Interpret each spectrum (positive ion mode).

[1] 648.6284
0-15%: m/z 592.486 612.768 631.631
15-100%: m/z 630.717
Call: Composition C42H82NO3+; not identified further. This scan alone may not settle the call. Some main peaks are unassigned, so the spectrum may be mixed. Retention 64.1 min.

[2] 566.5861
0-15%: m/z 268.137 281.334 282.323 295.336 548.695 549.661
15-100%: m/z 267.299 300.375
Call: Tentative composition C37H76NO2+. This scan alone may not settle the call. Some main peaks are unassigned, so the spectrum may be mixed. Retention 64.1 min.

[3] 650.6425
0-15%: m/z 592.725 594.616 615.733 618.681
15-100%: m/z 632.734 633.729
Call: Composition C42H84NO3+; not identified further. This scan alone may not settle the call. Some main peaks are unassigned, so the spectrum may be mixed. Retention 64.1 min.

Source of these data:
Source: Homo sapiens
Mass spectrometer: LTQ Orbitrap Velos
Preparation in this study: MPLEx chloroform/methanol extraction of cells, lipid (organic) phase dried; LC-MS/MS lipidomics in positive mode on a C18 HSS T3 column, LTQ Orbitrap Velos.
Time: 0 h
Method: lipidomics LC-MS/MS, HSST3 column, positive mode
Treatment: mock infection (control)
Material: primary lung fibroblasts
Study: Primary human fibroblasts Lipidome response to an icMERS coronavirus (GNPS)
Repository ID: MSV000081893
